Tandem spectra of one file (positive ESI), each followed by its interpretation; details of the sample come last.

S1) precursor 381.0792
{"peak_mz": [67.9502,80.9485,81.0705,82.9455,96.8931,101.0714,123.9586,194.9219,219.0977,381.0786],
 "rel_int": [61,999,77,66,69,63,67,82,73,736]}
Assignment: Reads as inorganic or metal-containing ion. Eluted at 34.1 min.

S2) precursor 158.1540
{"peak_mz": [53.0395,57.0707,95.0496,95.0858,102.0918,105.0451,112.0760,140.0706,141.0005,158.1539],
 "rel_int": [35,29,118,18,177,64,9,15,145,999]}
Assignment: Neutral losses: C4H8 to 102.0918. Fragment formulas: 102.0918 C5H12NO+, 53.0395 C4H5+. C9H20NO+; most likely C9H19NO as [M+H]+. No structure assigned. Eluted at 33.3 min.

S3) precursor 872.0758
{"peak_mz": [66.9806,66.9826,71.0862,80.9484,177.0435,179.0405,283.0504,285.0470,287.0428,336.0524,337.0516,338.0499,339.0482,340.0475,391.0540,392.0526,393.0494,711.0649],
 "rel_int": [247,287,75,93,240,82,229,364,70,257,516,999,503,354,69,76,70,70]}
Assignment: Small ions: 71.0862 C5H11+. Formula: undetermined. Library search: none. Eluted at 32.9 min.

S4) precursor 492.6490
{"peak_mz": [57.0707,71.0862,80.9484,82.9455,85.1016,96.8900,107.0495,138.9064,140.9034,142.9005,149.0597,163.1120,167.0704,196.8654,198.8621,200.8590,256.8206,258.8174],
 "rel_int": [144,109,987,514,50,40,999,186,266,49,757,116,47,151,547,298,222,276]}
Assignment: Small ions: 163.1120 C11H15O+, 107.0495 C7H7O+, 71.0862 C5H11+. Formula: undetermined. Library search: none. Eluted at 32.4 min.

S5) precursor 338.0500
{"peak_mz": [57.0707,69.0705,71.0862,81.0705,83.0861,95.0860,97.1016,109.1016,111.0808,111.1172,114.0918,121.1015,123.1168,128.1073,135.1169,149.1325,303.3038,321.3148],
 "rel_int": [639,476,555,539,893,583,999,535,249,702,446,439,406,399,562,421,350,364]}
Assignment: Small ions: 135.1169 C10H15+, 111.1172 C8H15+, 109.1016 C8H13+, 97.1016 C7H13+, 95.0860 C7H11+, 83.0861 C6H11+, 81.0705 C6H9+, 71.0862 C5H11+. Ranked ion formulas (unconfirmed): C14H17BrN3O2+ (score 0.48, explains 86%); C17H15Cl2FNO+ (score 0.34, explains 81%). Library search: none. Eluted at 33.8 min.

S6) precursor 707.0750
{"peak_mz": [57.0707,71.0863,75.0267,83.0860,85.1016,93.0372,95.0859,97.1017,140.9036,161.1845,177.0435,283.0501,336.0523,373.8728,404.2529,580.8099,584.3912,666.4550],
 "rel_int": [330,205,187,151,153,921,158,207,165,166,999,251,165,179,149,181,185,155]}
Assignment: Small ions: 97.1017 C7H13+, 95.0859 C7H11+, 85.1016 C6H13+, 83.0860 C6H11+. Formula: undetermined. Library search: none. Eluted at 33.7 min.

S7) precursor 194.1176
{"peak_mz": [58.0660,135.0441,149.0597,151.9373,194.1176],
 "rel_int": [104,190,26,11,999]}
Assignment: Neutral losses: C2H7N to 149.0597, C3H9N to 135.0441. Peaks explained: 149.0597 C9H9O2+, 135.0441 C8H7O2+, 58.0660 C3H8N+. [M]+ of C11H16NO2; a weak lead is (4-carboxyphenyl)methyl-trimethylazanium, C[N+](C)(C)Cc1ccc(C(=O)O)cc1 or something close to it. Eluted at 34.8 min.
Chance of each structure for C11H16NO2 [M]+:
  (4-carboxyphenyl)methyl-trimethylazanium, C[N+](C)(C)Cc1ccc(C(=O)O)cc1 (34%)
  (3-carboxyphenyl)methyl-trimethylazanium, C[N+](C)(C)Cc1cccc(C(=O)O)c1 (6%)
  none of these (60%)

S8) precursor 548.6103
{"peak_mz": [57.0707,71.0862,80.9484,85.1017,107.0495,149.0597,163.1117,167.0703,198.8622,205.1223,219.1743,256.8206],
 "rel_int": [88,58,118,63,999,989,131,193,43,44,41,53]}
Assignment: Small ions: 163.1117 C11H15O+, 107.0495 C7H7O+, 85.1017 C6H13+, 71.0862 C5H11+. Formula: undetermined. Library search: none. Eluted at 33.0 min.

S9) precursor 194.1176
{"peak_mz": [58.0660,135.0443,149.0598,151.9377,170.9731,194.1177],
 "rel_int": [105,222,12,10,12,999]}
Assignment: Neutral losses: C3H9N to 135.0443. Assigned ions: 149.0598 C9H9O2+, 135.0443 C8H7O2+, 58.0660 C3H8N+. [M]+ of C11H16NO2; a weak lead is (4-carboxyphenyl)methyl-trimethylazanium, C[N+](C)(C)Cc1ccc(C(=O)O)cc1 or something close to it. Eluted at 35.9 min.
Chance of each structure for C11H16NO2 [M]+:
  (4-carboxyphenyl)methyl-trimethylazanium, C[N+](C)(C)Cc1ccc(C(=O)O)cc1 (34%)
  (3-carboxyphenyl)methyl-trimethylazanium, C[N+](C)(C)Cc1cccc(C(=O)O)c1 (6%)
  none of these (60%)

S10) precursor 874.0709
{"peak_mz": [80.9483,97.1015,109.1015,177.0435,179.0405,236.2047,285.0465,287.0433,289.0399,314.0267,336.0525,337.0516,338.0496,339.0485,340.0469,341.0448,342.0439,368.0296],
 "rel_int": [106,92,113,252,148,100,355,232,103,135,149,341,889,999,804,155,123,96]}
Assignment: Small ions: 109.1015 C8H13+, 97.1015 C7H13+. Formula: undetermined. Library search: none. Eluted at 32.5 min.

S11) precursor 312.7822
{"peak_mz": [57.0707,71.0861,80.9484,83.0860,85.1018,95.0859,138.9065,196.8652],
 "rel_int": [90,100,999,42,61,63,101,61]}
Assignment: Reads as salt cluster ion (Cl5Na6+). Eluted at 33.9 min.

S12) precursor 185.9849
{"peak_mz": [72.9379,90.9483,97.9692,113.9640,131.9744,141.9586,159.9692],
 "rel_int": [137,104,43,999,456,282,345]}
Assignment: Reads as inorganic or metal-containing ion. Eluted at 35.8 min.

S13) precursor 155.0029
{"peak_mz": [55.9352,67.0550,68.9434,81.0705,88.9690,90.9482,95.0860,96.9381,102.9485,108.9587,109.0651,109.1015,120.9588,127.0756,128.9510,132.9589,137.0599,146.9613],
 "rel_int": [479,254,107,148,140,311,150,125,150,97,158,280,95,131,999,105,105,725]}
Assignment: Reads as inorganic or metal-containing ion. Eluted at 35.2 min.

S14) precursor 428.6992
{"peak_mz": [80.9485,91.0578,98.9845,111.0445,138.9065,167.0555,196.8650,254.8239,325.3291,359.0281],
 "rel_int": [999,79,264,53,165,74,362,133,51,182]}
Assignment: Reads as inorganic or metal-containing ion. Eluted at 33.9 min.

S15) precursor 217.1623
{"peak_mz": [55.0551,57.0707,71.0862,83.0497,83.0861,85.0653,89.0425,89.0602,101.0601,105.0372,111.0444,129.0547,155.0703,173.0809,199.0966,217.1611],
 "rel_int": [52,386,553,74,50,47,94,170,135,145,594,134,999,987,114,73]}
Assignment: Small ions: 83.0861 C6H11+, 71.0862 C5H11+. Formula: undetermined. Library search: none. Eluted at 33.5 min.

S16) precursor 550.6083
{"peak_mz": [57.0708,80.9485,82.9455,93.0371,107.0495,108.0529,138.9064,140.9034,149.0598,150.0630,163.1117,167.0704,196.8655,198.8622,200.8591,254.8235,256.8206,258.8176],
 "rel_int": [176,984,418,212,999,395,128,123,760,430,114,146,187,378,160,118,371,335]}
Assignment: Small ions: 163.1117 C11H15O+, 107.0495 C7H7O+. Formula: undetermined. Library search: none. Eluted at 33.6 min.

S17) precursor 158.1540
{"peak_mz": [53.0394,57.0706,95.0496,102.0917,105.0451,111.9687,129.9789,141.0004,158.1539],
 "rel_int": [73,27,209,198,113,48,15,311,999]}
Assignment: Neutral losses: C4H8 to 102.0917. Main product ions: 102.0917 C5H12NO+, 53.0394 C4H5+. C9H20NO+; most likely C9H19NO as [M+H]+. No structure assigned. Eluted at 35.4 min.

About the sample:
Source given for the study: Bathymodiolus antarcticus|1684310
MS platform: Q Exactive
Preparation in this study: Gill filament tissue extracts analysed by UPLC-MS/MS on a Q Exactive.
Sample: material: gill filament
Dataset: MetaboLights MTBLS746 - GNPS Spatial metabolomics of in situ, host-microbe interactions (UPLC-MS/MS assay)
